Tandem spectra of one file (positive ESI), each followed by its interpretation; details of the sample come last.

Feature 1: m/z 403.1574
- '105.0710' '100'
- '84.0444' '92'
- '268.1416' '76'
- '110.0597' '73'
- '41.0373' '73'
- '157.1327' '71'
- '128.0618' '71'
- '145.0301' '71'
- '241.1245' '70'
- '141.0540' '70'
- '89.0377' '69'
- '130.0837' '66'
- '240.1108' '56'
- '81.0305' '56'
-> Best ion formula, uncertain: C16H28NaO10+. This scan alone may not settle the call. Retention 1.4 min.

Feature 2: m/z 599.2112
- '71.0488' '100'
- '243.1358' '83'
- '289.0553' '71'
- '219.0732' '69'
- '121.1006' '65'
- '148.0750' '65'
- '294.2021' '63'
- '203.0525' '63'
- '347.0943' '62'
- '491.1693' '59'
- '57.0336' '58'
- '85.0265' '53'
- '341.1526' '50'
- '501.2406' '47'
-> Low-mass fragments fit 121.1006 C9H13+, 57.0336 C3H5O+. Retention 1.4 min.

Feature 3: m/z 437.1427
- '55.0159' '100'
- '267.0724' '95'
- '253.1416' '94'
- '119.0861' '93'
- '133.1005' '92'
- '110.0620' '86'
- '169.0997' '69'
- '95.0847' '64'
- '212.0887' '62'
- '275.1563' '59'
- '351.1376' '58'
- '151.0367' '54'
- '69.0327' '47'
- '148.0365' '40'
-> Low-mass fragments fit 133.1005 C10H13+, 119.0861 C9H11+, 95.0847 C7H11+. Retention 1.5 min.

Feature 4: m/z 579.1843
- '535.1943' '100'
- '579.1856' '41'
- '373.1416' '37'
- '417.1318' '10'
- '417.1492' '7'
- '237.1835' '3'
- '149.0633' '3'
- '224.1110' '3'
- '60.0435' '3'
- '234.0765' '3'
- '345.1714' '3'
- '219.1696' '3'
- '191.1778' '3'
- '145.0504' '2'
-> Losses from the precursor: CO2 to 535.1943, C6H10O5 to 417.1318. Best ion formula, uncertain: C26H36KO12+. This ion alone may not settle the call. Estimated probability 0.67. Retention 1.5 min.

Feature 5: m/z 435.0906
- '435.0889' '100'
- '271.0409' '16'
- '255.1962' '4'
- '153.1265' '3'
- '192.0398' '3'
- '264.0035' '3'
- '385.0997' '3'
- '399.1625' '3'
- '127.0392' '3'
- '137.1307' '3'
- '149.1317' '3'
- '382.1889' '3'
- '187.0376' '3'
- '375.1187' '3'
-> Fragments: 271.0409 C9H12NaO8+, 187.0376 C11H7O3+, 153.1265 C10H17O+, 149.1317 C11H17+, 127.0392 C6H7O3+. Best ion formula, uncertain: C18H20NaO11+. Estimated probability 0.52. Retention 1.5 min.

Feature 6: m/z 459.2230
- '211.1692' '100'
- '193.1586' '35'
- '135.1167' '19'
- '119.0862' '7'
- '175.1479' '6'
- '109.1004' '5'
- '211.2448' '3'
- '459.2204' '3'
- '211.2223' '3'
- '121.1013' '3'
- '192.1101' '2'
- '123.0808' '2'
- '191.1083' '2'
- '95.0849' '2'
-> Losses from the precursor: C12H20O10 to 135.1167. Assigned ions: 211.1692 C13H23O2+, 193.1586 C13H21O+, 135.1167 C10H15+. Tentatively CC1=CC(=O)CC(C)(C)C1CCC(C)OC1OC(COC(=O)CC(=O)O)C(O)C(O)C1O or a related isomer (C22H34O10, [M+H]+). Class: Fatty Acyls. Estimated probability 0.66. Retention 1.5 min.
Structure candidates for C22H34O10 [M+H]+, most likely first: CC1=CC(=O)CC(C)(C)C1CCC(C)OC1OC(COC(=O)CC(=O)O)C(O)C(O)C1O: 0.66; other: 0.34

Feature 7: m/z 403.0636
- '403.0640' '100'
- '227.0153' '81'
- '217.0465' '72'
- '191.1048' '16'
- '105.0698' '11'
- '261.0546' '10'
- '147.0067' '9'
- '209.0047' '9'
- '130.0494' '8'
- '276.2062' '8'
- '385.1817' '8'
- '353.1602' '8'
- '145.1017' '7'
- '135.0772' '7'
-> C17H16NaO10+; most likely C17H16O10 as [M+Na]+. No structure assigned. This scan alone may not settle the call. Estimated probability 0.91. Retention 1.5 min.

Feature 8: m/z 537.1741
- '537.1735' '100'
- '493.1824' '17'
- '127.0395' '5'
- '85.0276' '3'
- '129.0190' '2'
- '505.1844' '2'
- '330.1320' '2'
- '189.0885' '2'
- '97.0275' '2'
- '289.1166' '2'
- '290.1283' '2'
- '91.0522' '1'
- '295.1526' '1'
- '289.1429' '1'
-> Losses from the precursor: CO2 to 493.1824. Low-mass fragments fit 129.0190 C5H5O4+, 85.0276 C4H5O2+. Retention 1.6 min.

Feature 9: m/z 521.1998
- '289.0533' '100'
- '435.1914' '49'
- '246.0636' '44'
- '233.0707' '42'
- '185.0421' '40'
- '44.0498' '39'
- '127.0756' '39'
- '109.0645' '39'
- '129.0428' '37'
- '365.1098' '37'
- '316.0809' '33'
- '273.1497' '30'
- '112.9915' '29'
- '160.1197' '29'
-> Best ion formula, uncertain: C24H34NaO11+. This scan alone may not settle the call. Retention 1.6 min.

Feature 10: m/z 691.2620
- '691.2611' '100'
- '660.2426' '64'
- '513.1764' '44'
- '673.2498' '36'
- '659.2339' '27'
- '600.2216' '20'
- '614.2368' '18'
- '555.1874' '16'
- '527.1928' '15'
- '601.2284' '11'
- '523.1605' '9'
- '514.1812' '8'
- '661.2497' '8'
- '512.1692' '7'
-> Losses from the precursor: H2O to 673.2498, CH2O to 661.2497, CH4O to 659.2339. Ranked ion formulas (unconfirmed): C34H43O15+ (97% of fragment height). Top candidate: [M+H]+ of C34H42O15. If C34H43O15+: peaks explained: 673.2498 C34H41O14+, 661.2497 C33H41O14+, 659.2339 C33H39O14+, 601.2284 C31H37O12+, 555.1874 C29H31O11+, 523.1605 C21H31O15+. Retention 1.6 min.

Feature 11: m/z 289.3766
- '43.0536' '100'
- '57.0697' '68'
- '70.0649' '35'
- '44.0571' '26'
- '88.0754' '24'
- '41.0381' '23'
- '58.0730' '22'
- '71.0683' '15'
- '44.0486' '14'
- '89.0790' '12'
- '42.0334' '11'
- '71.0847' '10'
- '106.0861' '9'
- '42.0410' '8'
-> Low-mass fragments fit 70.0649 C4H8N+, 57.0697 C4H9+, 43.0536 C3H7+. Often a marker: 70.0649 (proline immonium); isomers are possible. Retention 1.6 min.

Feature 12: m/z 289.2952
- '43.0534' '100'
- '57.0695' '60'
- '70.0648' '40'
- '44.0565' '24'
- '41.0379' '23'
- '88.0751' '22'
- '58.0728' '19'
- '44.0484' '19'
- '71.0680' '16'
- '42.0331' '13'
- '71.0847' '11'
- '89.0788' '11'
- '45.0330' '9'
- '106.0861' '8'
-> Low-mass fragments fit 70.0648 C4H8N+, 57.0695 C4H9+, 43.0534 C3H7+. Often a marker: 70.0648 (proline immonium); isomers are possible. Retention 1.6 min.

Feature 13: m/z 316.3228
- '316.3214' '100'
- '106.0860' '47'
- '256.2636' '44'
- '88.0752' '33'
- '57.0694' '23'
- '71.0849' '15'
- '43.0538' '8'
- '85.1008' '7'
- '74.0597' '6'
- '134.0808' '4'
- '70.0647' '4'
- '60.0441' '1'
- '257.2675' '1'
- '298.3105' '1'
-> Main product ions: 256.2636 C16H34NO+, 106.0860 C4H12NO2+, 88.0752 C4H10NO+, 57.0694 C4H9+. C19H42NO2+; most likely C19H41NO2 as [M+H]+. No structure assigned. Class: Organonitrogen compounds. Estimated probability 0.86. Retention 1.7 min.
Structure candidates for C19H41NO2 [M+H]+, most likely first: 2-[2-hydroxyethyl(pentadecyl)amino]ethanol, CCCCCCCCCCCCCCCN(CCO)CCO: 0.30; other: 0.70

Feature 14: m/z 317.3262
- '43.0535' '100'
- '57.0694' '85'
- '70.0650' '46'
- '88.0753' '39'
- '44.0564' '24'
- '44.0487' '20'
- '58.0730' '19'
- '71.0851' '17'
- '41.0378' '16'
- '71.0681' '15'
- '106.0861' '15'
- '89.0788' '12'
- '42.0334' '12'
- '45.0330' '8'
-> Best ion formula, uncertain: C19H42NO2+. What was isolated is the M+1 isotope of that ion. Estimated probability 0.81. Retention 1.8 min.

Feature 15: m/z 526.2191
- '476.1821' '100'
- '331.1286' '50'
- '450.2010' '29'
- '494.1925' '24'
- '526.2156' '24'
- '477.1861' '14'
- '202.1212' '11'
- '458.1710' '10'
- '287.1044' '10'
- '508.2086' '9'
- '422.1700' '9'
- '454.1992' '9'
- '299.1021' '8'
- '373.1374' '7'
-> Losses from the precursor: CH4O to 494.1925. Fragment formulas: 476.1821 C26H26N3O6+, 450.2010 C25H28N3O5+, 331.1286 C17H19N2O5+. Best ion formula, uncertain: C27H32N3O8+. Estimated probability 0.59. Retention 1.8 min.

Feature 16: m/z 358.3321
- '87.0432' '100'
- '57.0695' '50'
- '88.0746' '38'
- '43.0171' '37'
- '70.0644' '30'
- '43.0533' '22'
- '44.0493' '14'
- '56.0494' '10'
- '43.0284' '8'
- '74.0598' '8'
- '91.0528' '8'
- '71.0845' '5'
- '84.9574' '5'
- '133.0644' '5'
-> Peaks explained: 88.0746 C4H10NO+, 87.0432 C4H7O2+, 57.0695 C4H9+. C21H44NO3+; most likely C21H43NO3 as [M+H]+. No structure assigned. Estimated probability 0.74. Retention 1.9 min.

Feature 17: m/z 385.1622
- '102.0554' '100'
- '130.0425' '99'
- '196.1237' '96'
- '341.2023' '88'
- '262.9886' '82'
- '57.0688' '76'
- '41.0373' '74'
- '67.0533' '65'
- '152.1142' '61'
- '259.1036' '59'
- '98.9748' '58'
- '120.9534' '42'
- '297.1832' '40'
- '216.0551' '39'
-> Best ion formula, uncertain: C20H26NaO6+. This scan alone may not settle the call. Some main peaks are unassigned, so the spectrum may be mixed. Retention 1.9 min.

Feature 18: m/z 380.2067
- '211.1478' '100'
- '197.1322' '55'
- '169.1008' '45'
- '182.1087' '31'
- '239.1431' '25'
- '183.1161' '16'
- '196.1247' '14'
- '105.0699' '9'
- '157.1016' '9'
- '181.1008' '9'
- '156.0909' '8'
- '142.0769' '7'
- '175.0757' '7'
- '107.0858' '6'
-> Best ion formula, uncertain: C20H30NO6+. Estimated probability 0.56. Retention 1.9 min.

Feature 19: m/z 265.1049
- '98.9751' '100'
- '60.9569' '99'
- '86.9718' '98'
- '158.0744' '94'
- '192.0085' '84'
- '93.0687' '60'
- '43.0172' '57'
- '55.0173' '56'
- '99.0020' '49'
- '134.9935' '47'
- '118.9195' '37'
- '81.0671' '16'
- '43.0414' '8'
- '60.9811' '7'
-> Best ion formula, uncertain: C12H18NaO5+. This scan alone may not settle the call. Some main peaks are unassigned, so the spectrum may be mixed. Retention 2.0 min.

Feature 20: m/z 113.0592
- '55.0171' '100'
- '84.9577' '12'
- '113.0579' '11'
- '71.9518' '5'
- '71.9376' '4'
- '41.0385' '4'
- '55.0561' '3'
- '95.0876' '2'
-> C6H9O2+; most likely C6H8O2 as [M+H]+. No structure assigned. This scan alone may not settle the call. Estimated probability 0.73. Retention 2.1 min.

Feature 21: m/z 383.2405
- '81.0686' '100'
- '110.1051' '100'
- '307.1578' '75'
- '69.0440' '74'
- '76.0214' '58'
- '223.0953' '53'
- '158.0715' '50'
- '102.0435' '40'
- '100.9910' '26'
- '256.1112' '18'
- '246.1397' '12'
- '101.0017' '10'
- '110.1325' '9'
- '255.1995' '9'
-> The ion is C19H36NaO6+. This ion alone may not settle the call. Some main peaks are unassigned, so the spectrum may be mixed. Retention 2.1 min.

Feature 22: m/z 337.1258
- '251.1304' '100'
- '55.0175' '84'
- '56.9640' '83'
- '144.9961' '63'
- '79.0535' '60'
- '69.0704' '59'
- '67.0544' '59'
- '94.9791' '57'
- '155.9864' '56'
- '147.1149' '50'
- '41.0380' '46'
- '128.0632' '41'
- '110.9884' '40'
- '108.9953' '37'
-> Best ion formula, uncertain: C15H22NaO7+. This scan alone may not settle the call. Some main peaks are unassigned, so the spectrum may be mixed. Retention 2.1 min.

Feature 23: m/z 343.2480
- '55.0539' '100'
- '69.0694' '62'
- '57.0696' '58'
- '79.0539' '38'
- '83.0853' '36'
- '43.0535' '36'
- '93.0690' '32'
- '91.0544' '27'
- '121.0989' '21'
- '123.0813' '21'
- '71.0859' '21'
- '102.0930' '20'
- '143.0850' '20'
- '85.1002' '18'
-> Main product ions: 69.0694 C5H9+, 57.0696 C4H9+, 55.0539 C4H7+. Best ion formula, uncertain: C19H35O5+. Estimated probability 0.58. Retention 2.2 min.

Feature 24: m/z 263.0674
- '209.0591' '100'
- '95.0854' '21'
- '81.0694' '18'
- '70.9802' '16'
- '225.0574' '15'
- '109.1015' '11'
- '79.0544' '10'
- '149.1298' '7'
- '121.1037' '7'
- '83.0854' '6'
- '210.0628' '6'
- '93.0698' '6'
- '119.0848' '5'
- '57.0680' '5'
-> [M+Na]+ of C15H12O3; best candidate, uncertain: Methyl 2-benzoylbenzoate, COC(=O)c1ccccc1C(=O)c1ccccc1. Class: Benzene and substituted derivatives. This scan alone may not settle the call. Estimated probability 0.55. Retention 2.2 min.
Structure candidates for C15H12O3 [M+Na]+, most likely first: Methyl 2-benzoylbenzoate, COC(=O)c1ccccc1C(=O)c1ccccc1: 0.55; other: 0.45

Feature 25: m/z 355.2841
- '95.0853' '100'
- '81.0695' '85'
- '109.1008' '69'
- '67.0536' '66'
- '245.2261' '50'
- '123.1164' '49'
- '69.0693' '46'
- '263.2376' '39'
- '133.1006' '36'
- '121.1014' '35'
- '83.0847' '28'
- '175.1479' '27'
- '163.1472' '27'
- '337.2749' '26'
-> Assigned ions: 109.1008 C8H13+, 95.0853 C7H11+, 81.0695 C6H9+. C21H39O4+; most likely C21H38O4 as [M+H]+. No structure assigned. Estimated probability 0.96. Retention 2.2 min.

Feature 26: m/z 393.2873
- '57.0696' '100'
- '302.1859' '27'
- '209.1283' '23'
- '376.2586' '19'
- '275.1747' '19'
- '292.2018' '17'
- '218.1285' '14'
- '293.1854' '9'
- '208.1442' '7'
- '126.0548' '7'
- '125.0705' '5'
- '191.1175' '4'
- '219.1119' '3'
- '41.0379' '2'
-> Losses from the precursor: NH3 to 376.2586. Assigned ions: 376.2586 C21H34N3O3+, 275.1747 C16H23N2O2+, 209.1283 C11H17N2O2+, 57.0696 C4H9+. Likely CC(C)(C)C(=O)Nc1cc(NC(=O)C(C)(C)C)cc(NC(=O)C(C)(C)C)c1 (C21H33N3O3, [M+NH4]+). Estimated probability 0.71. Retention 2.2 min.
Structure candidates for C21H33N3O3 [M+NH4]+, most likely first: CC(C)(C)C(=O)Nc1cc(NC(=O)C(C)(C)C)cc(NC(=O)C(C)(C)C)c1: 0.71; CC(C)(C)C(=O)Nc1cccc(NC(=O)C(C)(C)C)c1NC(=O)C(C)(C)C: 0.04; other: 0.25

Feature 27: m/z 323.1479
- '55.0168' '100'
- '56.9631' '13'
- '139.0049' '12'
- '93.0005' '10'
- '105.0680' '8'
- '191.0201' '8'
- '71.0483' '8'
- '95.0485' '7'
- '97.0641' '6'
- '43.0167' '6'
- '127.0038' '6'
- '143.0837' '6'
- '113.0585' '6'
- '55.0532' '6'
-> Best ion formula, uncertain: C15H24NaO6+. This scan alone may not settle the call. Estimated probability 0.75. Retention 2.3 min.
Structure candidates for C15H24O6 [M+Na]+, most likely first: 2-[2-(2-prop-2-enoyloxypropoxy)propoxy]propyl prop-2-enoate, C=CC(=O)OCC(C)OCC(C)OCC(C)OC(=O)C=C: 0.22; C=CC(=O)OC(C)COCC(C)OCC(C)OC(=O)C=C: 0.04; C=CC(=O)OCCOCC(C)(C)COCCOC(=O)C=C: 0.03; other: 0.71

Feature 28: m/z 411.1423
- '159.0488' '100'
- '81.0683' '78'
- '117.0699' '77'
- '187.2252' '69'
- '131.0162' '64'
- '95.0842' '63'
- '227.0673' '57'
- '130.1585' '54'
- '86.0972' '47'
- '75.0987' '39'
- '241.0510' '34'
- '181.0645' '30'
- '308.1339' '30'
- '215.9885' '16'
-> Low-mass fragments fit 130.1585 C8H20N+, 117.0699 C9H9+, 86.0972 C5H12N+. Often a marker: 86.0972 (leucine or isoleucine immonium); isomers are possible. Retention 2.3 min.

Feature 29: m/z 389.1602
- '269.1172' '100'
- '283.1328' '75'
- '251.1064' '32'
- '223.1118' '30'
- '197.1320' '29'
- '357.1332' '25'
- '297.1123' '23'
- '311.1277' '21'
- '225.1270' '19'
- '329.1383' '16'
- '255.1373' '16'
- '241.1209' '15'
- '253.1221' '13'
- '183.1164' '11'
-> Reads as calcium adduct ion (CaC18H27N3O4+). Estimated probability 0.80. Retention 2.3 min.

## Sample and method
Organism or sample type: Thapsia garganica
Preparation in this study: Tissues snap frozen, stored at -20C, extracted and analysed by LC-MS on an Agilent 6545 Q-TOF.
Dataset: Thapsia Chemical Defense
